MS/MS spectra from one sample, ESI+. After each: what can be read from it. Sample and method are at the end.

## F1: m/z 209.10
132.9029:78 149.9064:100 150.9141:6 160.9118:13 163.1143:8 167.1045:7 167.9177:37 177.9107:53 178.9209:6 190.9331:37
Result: Likely inorganic or metal-containing ion. Confidence 0.80. Retention time: 401 s.

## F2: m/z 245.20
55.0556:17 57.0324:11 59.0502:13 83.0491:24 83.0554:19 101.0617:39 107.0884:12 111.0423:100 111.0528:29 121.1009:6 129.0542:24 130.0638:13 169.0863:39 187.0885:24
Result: Likely inorganic or metal-containing ion. This scan alone may not settle the call. Confidence 0.78. Retention time: 401 s.

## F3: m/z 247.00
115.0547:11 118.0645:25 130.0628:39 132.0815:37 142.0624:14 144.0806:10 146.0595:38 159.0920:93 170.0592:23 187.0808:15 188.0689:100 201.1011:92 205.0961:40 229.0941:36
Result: Not annotated. Retention time: 401 s.

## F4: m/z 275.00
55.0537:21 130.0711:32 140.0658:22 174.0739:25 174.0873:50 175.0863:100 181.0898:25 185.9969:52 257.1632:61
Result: By mass alone: 55.0537 C4H7+. Retention time: 401 s.

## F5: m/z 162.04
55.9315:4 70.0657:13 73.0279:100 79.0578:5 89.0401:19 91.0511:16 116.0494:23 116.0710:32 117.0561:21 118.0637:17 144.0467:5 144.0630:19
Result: No confident match or formula. Retention time: 402 s.

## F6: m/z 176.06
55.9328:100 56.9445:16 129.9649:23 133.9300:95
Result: Likely inorganic or metal-containing ion. This scan alone may not settle the call. Confidence 0.78. Retention time: 402 s.

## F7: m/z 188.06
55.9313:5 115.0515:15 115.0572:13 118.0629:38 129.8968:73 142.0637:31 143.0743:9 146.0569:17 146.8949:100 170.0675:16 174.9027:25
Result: Likely inorganic or metal-containing ion. This scan alone may not settle the call. Confidence 0.78. Retention time: 402 s.

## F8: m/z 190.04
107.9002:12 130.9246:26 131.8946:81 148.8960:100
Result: Likely inorganic or metal-containing ion. This scan alone may not settle the call. Confidence 0.78. Retention time: 402 s.

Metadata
Source: Mus musculus
Instrument: ABI Sciex 5600 TripleTOF
Genotype: Ahr heterozygous (Ahr+/-)
Treatment: none (chow diet)
Material: serum
This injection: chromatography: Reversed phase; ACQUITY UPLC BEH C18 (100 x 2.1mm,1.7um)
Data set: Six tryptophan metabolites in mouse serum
